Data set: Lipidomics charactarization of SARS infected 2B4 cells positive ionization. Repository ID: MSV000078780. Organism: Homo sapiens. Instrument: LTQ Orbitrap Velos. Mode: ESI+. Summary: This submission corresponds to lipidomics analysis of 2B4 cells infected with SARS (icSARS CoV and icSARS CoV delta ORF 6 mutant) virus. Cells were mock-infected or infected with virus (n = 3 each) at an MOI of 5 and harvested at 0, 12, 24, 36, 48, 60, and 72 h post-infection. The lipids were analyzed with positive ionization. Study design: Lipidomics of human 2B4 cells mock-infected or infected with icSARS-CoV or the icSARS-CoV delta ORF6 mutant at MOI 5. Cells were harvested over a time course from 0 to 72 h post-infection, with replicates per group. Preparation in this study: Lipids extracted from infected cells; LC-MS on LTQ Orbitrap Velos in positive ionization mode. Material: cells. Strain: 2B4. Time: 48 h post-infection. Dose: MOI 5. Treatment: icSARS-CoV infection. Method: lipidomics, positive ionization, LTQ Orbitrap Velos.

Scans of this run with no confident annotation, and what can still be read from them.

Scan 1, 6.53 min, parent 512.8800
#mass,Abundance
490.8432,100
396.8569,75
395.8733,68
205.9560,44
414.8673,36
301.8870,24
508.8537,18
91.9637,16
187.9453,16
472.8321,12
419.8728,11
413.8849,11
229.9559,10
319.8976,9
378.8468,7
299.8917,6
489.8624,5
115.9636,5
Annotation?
Reads as inorganic or metal-containing ion. Estimated probability 0.80.

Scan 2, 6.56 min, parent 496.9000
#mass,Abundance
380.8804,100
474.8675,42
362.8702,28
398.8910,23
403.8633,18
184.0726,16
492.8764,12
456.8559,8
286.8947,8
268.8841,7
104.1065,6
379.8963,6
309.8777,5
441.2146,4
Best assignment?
Reads as inorganic or metal-containing ion. Estimated probability 0.80.

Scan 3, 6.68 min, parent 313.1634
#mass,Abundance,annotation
195.1372,100,C12H19O2+
313.1611,9,C16H25O6+ precursor
109.1007,7,C8H13+
151.1476,5,C11H19+
149.1318,5,C11H17+
139.0746,4,C8H11O2+
Which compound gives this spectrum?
Ion formula probably C16H25O6+. Estimated probability 0.69.

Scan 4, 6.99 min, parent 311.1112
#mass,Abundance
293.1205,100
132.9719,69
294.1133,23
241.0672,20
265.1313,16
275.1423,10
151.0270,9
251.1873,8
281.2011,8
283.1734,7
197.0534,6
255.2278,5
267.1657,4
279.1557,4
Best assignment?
Ion formula probably C16H15N4O3+. This scan alone may not settle the call. Much of the strong signal is not assigned to this ion.

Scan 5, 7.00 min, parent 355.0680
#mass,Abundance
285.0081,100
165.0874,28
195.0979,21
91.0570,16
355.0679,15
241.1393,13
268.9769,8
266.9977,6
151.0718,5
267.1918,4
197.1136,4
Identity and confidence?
Reads as siloxane background ion. Estimated probability 0.95.

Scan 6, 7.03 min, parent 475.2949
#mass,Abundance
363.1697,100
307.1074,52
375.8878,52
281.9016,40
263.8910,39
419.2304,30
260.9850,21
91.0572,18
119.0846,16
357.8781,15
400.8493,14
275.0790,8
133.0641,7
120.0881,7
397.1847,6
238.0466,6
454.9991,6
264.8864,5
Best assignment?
C28H44O4P+; most likely C28H43O4P as [M+H]+. No structure assigned.

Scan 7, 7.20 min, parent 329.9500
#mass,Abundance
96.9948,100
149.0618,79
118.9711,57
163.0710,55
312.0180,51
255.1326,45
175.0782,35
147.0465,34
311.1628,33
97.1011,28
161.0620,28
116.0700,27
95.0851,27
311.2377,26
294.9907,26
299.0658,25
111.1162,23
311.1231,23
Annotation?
Low-mass fragments fit 116.0700 C5H10NO2+, 111.1162 C8H15+, 97.1011 C7H13+, 95.0851 C7H11+.

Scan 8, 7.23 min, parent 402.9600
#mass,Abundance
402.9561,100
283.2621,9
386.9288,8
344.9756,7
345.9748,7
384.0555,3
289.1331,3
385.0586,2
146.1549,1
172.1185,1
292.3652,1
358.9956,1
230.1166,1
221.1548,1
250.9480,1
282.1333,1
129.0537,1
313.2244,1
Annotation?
Reads as inorganic or metal-containing ion. This scan alone may not settle the call. Estimated probability 0.77.

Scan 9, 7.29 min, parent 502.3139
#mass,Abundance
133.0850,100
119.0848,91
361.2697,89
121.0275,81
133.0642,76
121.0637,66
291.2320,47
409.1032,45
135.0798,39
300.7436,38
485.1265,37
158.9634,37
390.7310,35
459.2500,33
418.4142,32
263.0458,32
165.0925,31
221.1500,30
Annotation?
Ion formula probably C29H44NO6+.

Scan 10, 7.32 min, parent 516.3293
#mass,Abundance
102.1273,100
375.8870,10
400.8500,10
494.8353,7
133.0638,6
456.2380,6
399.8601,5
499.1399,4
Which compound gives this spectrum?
Candidate ion formulas, none certain: C30H46NO6+ 0.12. Low-mass fragments fit 102.1273 C6H16N+.

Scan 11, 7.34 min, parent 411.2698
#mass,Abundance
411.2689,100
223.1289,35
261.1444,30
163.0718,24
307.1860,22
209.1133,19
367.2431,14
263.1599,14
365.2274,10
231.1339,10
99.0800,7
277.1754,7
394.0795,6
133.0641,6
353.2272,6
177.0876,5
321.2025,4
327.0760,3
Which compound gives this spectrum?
Candidate ion formulas, none certain: C21H40NaO6+ 0.08. Neutral losses: C2H6O to 365.2274. Low-mass fragments fit 99.0800 C6H11O+.

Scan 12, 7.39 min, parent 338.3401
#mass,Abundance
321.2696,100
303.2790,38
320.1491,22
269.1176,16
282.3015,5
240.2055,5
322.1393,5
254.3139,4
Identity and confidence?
The ion is C22H44NO+. This scan alone may not settle the call. Much of the strong signal is not assigned to this ion.

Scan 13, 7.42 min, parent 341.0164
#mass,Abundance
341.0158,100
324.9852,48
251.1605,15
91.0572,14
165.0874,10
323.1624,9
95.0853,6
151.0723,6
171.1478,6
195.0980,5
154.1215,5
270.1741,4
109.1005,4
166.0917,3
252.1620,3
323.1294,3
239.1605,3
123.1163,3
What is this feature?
Low-mass fragments fit 123.1163 C9H15+, 109.1005 C8H13+, 95.0853 C7H11+.

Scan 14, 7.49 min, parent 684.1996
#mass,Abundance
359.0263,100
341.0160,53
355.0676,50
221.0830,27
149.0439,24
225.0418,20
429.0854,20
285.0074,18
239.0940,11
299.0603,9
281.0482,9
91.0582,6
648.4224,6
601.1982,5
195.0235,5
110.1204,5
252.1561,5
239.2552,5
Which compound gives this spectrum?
Reads as siloxane background ion. Estimated probability 0.95.

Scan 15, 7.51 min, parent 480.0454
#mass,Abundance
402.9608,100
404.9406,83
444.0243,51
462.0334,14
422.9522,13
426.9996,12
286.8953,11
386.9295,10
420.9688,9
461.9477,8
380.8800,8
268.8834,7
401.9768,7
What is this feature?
Reads as inorganic or metal-containing ion. Estimated probability 0.80.

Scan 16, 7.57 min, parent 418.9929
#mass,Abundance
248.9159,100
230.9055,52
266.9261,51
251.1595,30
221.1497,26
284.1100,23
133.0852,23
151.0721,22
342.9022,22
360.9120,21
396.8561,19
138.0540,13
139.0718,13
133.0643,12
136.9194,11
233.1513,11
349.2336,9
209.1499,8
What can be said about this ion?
Reads as inorganic or metal-containing ion. Estimated probability 0.80.

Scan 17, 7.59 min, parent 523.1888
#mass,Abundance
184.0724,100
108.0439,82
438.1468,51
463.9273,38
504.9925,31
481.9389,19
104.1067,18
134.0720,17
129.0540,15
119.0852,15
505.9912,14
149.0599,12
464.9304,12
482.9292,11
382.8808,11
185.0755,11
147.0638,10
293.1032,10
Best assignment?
Low-mass fragments fit 129.0540 C6H9O3+, 119.0852 C9H11+, 108.0439 C6H6NO+, 104.1067 C5H14NO+. Often a marker: 104.1067 (choline); isomers are possible.

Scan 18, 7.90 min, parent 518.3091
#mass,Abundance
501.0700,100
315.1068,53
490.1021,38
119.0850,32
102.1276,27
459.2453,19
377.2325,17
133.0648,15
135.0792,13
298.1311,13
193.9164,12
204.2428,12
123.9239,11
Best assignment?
Low-mass fragments fit 119.0850 C9H11+, 102.1276 C6H16N+.

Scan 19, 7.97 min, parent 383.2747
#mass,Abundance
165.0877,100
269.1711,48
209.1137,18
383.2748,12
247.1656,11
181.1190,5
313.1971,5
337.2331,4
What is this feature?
Candidate ion formulas, none certain: C20H40NaO5+ 0.10.

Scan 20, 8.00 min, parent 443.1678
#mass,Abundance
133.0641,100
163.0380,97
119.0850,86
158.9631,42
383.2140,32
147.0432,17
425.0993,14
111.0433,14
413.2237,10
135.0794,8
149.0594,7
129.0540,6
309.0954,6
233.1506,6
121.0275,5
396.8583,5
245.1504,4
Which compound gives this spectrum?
Low-mass fragments fit 129.0540 C6H9O3+, 119.0850 C9H11+, 111.0433 C6H7O2+.

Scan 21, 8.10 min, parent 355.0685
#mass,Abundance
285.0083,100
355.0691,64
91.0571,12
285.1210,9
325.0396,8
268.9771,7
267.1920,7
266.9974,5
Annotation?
Reads as siloxane background ion. Estimated probability 0.95.

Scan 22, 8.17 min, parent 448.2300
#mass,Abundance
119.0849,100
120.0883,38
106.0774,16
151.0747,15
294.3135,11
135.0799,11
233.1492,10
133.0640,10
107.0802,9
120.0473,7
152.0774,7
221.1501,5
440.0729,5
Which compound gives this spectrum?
Low-mass fragments fit 135.0799 C9H11O+, 119.0849 C9H11+.

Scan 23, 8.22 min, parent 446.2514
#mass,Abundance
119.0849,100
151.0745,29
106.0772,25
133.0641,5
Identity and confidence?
Candidate ion formulas, none certain: C25H36NO6+ 0.87. Assuming C25H36NO6+: fragments: 151.0745 C9H11O2+, 133.0641 C9H9O+, 119.0849 C9H11+.

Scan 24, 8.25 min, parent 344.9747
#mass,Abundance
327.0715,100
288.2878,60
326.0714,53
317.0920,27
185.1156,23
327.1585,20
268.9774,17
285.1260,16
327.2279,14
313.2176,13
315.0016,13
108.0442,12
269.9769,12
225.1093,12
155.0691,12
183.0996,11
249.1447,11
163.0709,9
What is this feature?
Low-mass fragments fit 108.0442 C6H6NO+.

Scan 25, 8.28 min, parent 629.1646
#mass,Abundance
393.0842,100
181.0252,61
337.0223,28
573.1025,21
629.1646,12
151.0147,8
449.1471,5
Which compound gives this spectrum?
Candidate ion formulas, none certain: C20H38O20P+ 0.63; C25H34NaO17+ 0.35. Top candidate: [M+H]+ of C20H37O20P. Assuming C20H38O20P+: assigned ions: 573.1025 C16H30O20P+, 449.1471 C15H29O15+, 393.0842 C11H21O15+, 337.0223 C7H13O15+, 181.0252 C5H10O5P+, 151.0147 C4H8O4P+. Neutral losses: C4H8 to 573.1025.
